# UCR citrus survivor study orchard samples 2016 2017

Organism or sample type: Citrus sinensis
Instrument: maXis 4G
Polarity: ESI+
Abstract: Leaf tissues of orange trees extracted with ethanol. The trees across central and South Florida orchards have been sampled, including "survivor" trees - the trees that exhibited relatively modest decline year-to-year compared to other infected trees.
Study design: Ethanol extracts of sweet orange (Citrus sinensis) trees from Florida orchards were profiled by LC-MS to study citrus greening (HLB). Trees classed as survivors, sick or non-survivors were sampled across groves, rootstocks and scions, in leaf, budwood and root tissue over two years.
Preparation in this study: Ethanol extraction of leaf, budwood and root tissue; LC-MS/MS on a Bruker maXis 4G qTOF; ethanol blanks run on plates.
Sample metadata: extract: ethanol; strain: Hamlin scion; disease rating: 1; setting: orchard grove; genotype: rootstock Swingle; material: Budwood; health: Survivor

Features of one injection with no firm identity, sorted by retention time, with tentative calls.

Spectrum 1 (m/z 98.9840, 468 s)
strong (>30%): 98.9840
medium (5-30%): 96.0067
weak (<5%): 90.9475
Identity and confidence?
Ion formula probably H4O4P+. May be an in-source fragment.

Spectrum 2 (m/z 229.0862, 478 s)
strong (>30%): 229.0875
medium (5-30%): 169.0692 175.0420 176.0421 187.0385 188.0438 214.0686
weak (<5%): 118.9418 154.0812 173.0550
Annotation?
Ion formula probably C14H13O3+.

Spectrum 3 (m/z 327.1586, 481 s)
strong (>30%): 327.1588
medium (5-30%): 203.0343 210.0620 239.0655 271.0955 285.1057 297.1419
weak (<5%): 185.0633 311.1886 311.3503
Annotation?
Ion formula probably C20H23O4+.

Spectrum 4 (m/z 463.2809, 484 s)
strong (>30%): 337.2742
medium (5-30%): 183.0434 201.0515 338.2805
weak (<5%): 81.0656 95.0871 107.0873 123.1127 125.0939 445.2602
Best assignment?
Tentatively CCCCCC=CCC=CCCCCCCCC(=O)OCC(O)COP(=O)(O)OCC or a related isomer (C23H43O7P, [M+H]+). This scan alone may not settle the call. (p = 0.66).
Peak assignments: m/z 337.2742 C21H37O3+; m/z 201.0515 C5H14O6P+; m/z 183.0434 C12H7O2+
Ranked candidates for C23H43O7P [M+H]+: 66% CCCCCC=CCC=CCCCCCCCC(=O)OCC(O)COP(=O)(O)OCC; 34% something else

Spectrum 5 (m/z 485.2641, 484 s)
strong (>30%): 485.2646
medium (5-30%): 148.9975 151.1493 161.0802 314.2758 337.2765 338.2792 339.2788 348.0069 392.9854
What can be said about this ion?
Ion formula probably C23H43NaO7P+. This scan alone may not settle the call.

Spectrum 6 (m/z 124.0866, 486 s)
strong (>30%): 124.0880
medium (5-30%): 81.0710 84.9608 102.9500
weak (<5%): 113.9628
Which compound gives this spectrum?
Ion formula probably C6H10N3+.

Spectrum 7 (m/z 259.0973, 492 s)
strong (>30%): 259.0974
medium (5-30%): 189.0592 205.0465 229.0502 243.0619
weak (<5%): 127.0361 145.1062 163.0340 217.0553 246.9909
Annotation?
Ion formula probably C15H15O4+.

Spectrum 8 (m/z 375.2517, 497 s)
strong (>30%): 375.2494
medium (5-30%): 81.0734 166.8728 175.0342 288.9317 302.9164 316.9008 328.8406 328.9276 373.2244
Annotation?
Ion formula C21H36NaO4+; adduct and structure open. This ion alone may not settle the call.
